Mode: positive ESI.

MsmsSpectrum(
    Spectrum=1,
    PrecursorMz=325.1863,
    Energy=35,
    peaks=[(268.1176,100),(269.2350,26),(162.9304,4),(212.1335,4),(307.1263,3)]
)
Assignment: Tentative formulas, best first: C15H25N4O4+ (48% of fragment height). It comes off at 33.3 min.

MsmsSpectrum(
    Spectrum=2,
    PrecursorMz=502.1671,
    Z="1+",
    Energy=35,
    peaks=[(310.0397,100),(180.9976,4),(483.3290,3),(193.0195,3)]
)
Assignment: Tentative formulas, best first: C20H28N3O12+ (71% of fragment height). It comes off at 39.0 min.

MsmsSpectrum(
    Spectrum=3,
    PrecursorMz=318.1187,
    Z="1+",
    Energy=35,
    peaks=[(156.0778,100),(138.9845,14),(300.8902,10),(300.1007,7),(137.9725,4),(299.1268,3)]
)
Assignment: Tentative formulas, best first: C14H24NO3S2+ (53% of fragment height); C13H20NO8+ (39% of fragment height). It comes off at 34.6 min.

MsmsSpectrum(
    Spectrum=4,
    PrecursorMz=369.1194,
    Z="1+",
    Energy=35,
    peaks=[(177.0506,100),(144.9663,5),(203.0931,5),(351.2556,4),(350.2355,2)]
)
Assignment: Tentative formulas, best first: C18H17N4O5+ (70% of fragment height). It comes off at 42.1 min.

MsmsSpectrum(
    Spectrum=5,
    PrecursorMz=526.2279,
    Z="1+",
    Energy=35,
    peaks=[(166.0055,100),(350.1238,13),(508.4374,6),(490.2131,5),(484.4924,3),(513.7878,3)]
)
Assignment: Tentative formulas, best first: C25H36NO11+ (45% of fragment height). It comes off at 28.5 min.

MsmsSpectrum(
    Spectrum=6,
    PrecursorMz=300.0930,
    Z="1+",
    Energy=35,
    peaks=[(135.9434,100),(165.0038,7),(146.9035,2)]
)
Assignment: Tentative formulas, best first: C10H22NO5S2+ (77% of fragment height). It comes off at 32.4 min.

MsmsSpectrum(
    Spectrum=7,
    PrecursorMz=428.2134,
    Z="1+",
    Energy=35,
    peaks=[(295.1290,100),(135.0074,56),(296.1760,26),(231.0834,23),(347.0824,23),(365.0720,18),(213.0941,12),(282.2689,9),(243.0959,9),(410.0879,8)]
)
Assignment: Tentative formulas, best first: C20H35N3O3PS+ (55% of fragment height). It comes off at 35.5 min.

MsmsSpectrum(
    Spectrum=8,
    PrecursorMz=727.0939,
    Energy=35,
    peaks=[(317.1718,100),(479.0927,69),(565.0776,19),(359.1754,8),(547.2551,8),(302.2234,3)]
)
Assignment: No confident match or formula. The spectrum may be mixed. It comes off at 37.9 min.

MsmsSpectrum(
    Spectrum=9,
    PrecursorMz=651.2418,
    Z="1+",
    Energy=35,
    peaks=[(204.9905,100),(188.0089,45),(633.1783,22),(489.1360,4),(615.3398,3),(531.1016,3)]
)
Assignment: Tentative formulas, best first: C28H44O15P+ (67% of fragment height). It comes off at 33.7 min.

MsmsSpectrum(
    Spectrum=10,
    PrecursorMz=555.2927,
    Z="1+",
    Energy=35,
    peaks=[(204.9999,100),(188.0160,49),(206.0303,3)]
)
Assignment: Tentative formulas, best first: C27H43N2O10+ (89% of fragment height). It comes off at 33.6 min.

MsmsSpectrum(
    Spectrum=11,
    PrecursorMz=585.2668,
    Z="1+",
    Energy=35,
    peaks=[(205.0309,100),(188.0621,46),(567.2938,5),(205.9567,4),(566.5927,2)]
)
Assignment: Tentative formulas, best first: C26H42N4O9P+ (72% of fragment height). It comes off at 33.6 min.

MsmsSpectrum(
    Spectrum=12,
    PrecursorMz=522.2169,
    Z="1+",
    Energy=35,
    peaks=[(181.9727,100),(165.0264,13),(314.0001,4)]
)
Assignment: Tentative formulas, best first: C22H36NO13+ (87% of fragment height). Top candidate: [M+NH4]+ of C22H32O13. It comes off at 18.6 min.

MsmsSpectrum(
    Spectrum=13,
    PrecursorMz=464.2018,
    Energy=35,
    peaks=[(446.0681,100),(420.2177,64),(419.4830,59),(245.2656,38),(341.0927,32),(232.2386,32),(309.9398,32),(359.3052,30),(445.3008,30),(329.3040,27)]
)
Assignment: Likely multiply charged ion. Another ion of the same compound would help confirm this. (p = 0.90). It comes off at 26.9 min.

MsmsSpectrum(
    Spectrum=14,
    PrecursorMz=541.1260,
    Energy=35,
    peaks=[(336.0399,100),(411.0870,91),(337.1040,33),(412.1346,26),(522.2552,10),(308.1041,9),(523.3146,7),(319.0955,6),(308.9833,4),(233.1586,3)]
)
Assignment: Tentative formulas, best first: C18H29N4O11S2+ (78% of fragment height). It comes off at 26.1 min.

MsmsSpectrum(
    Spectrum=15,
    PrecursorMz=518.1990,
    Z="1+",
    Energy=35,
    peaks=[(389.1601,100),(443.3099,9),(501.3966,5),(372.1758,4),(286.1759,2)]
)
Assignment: Unassigned. It comes off at 43.6 min.

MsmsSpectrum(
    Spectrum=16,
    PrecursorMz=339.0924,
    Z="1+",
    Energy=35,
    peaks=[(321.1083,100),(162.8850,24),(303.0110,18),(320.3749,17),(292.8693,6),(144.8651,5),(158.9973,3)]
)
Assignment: Best ion formula, uncertain: C12H19O11+. Some main peaks are unassigned, so the spectrum may be mixed. It comes off at 30.6 min.

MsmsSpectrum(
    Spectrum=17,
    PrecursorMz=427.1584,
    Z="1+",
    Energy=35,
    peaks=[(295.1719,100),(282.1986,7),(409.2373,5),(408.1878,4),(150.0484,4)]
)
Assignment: Tentative formulas, best first: C22H26F2KN2O2+ (77% of fragment height). It comes off at 35.4 min.

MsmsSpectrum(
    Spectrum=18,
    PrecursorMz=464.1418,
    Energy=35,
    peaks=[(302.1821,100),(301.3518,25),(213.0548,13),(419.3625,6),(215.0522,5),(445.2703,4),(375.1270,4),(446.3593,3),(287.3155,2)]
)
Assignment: Not annotated. It comes off at 38.5 min.

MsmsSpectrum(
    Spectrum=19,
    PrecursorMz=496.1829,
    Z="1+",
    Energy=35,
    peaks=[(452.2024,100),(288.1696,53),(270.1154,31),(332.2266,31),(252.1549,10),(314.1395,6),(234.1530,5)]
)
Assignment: Tentative formulas, best first: C22H31N3O8P+ (92% of fragment height). It comes off at 40.6 min.

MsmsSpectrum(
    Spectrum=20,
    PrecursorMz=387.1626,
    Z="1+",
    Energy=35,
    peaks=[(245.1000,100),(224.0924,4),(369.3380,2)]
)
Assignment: Unassigned. It comes off at 29.7 min.

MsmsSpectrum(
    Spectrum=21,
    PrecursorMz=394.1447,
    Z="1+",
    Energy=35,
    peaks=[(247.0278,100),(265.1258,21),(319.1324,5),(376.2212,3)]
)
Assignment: Tentative formulas, best first: C23H21FNO4+ (85% of fragment height). It comes off at 31.5 min.

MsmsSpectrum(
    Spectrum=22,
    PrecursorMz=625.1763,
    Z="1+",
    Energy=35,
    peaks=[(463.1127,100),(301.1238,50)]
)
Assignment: Composition C28H33O16+; not identified further. This scan alone may not settle the call. It comes off at 30.0 min.

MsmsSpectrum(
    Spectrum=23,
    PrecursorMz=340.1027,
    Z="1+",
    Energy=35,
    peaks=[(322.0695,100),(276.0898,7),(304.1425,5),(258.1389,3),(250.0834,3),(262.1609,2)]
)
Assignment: Tentative formulas, best first: C15H18NO8+ (46% of fragment height). It comes off at 37.5 min.

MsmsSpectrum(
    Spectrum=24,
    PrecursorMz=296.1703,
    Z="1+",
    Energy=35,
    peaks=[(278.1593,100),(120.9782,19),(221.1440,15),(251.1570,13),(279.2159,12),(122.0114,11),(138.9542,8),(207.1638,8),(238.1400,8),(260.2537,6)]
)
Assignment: Neutral losses: H2O to 278.1593. Tentative formulas, best first: C12H26NO7+ (20% of fragment height). Top candidate: [M+H]+ of C12H25NO7. It comes off at 25.4 min.

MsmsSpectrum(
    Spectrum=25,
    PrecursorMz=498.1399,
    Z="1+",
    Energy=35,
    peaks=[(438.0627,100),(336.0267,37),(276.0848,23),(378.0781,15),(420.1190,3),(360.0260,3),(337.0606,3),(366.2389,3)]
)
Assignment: No confident match or formula. It comes off at 26.2 min.

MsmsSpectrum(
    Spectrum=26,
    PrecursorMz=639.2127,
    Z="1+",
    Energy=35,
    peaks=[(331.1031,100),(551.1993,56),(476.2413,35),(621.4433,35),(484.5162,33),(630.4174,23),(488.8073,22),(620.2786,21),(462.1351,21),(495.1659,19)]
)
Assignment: Best ion formula, uncertain: C26H39O18+. Some main peaks are unassigned, so the spectrum may be mixed. It comes off at 33.1 min.

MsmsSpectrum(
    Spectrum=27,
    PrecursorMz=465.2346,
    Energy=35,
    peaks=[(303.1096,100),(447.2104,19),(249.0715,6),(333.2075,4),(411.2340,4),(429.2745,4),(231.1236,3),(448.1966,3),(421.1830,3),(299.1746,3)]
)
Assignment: Tentative formulas, best first: C22H33N4O7+ (55% of fragment height). It comes off at 44.2 min.

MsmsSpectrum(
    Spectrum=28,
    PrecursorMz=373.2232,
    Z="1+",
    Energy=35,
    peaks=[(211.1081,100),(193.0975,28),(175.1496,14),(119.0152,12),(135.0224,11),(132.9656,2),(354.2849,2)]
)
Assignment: Tentative formulas, best first: C20H29N4O3+ (57% of fragment height). Top candidate: [M+H]+ of C20H28N4O3. Assuming C20H29N4O3+: main product ions: 211.1081 C10H15N2O3+, 193.0975 C10H13N2O2+. It comes off at 44.3 min.

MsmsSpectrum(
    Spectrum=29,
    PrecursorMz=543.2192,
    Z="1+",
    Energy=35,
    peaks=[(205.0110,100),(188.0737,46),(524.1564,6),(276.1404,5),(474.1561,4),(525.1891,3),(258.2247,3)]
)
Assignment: Unknown. It comes off at 33.4 min.

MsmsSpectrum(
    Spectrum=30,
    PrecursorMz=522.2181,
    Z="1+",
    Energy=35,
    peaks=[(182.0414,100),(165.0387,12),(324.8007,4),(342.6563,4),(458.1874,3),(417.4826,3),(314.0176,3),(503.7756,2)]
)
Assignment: Tentative formulas, best first: C22H36NO13+ (59% of fragment height). Top candidate: [M+NH4]+ of C22H32O13. It comes off at 19.6 min.

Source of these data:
Listed for the study as a whole: Petroselinum crispum, blank sample
Mass spectrometer: LTQ-FT (Thermo Fisher Scientific)
Sample metadata: organism: Petroselinum crispum; cultivar: Paramount; treatment: cultivation shelf grown, 34S labeled; tissue: shoot
Title: LC-MS analysis of parsley
Accession: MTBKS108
